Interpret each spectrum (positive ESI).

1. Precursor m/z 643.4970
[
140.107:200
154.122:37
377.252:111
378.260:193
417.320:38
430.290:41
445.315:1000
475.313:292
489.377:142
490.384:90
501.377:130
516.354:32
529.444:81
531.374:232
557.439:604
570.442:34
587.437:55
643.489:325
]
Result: Fragments with one fitting formula: 140.107 C8H14NO+. Candidate ion formulas, none certain: C34H67N4O7+, score 0.29. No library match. Elutes at 1370 s.

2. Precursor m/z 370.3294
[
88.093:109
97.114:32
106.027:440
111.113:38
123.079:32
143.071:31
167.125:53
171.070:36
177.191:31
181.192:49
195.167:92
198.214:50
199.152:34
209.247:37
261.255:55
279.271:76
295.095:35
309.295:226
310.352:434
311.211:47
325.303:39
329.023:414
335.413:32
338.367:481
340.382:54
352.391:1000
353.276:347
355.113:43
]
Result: The ion is C22H44NO3+. This scan alone may not settle the call. Much of the strong signal is not assigned to this ion. Elutes at 1373 s.

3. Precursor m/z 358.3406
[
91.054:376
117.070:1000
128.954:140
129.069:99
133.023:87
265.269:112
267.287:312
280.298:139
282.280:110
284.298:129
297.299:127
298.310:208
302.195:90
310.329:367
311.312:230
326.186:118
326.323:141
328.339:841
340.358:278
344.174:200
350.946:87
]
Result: Fragments with one fitting formula: 129.069 C10H9+, 117.070 C9H9+, 91.054 C7H7+. Commonly read as 91.054 (benzyl or tropylium), though other structures fit. No formula scored well. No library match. Elutes at 1383 s.

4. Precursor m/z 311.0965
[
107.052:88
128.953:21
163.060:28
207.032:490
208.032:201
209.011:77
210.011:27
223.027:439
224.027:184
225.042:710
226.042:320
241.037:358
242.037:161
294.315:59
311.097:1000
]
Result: Likely siloxane background ion. Elutes at 1387 s.

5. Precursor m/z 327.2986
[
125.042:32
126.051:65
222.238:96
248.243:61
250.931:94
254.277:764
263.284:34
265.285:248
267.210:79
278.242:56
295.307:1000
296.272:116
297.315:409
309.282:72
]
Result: Tentative composition C19H39N2O2+. Much of the strong signal is not assigned to this ion. Elutes at 1410 s.

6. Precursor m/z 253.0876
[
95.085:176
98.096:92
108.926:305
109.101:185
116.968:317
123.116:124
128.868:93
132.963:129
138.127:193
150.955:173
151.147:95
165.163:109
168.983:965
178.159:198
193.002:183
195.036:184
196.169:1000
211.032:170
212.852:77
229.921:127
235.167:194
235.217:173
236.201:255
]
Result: Fragments with one fitting formula: 123.116 C9H15+, 109.101 C8H13+, 95.085 C7H11+. No formula scored well. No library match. Elutes at 1413 s.

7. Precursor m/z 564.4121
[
396.299:31
424.294:113 C26H38N3O2+
480.356:765 C30H46N3O2+ (loss of C5H8O)
508.351:316 C31H46N3O3+ (loss of C4H8)
564.414:1000 C35H54N3O3+ (precursor)
]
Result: Tentative composition C35H54N3O3+. Elutes at 1421 s.

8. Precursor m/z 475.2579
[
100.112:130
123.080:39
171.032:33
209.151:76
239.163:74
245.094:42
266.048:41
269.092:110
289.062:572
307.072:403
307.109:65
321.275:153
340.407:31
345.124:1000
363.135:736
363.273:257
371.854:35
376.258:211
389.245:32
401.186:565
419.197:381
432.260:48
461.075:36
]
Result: Precursor loses C4H8 to 419.197. Fragments with one fitting formula: 100.112 C6H14N+. No formula scored well. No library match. Elutes at 1422 s.

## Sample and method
Species: Homo sapiens
Mass spectrometer: LTQ Orbitrap Velos
Sample metadata: time: 0 hours; material: Calu-3 2B4 cells; treatment: MERS-CoV delta35 mutant infection; method: lipidomics, positive mode
Title: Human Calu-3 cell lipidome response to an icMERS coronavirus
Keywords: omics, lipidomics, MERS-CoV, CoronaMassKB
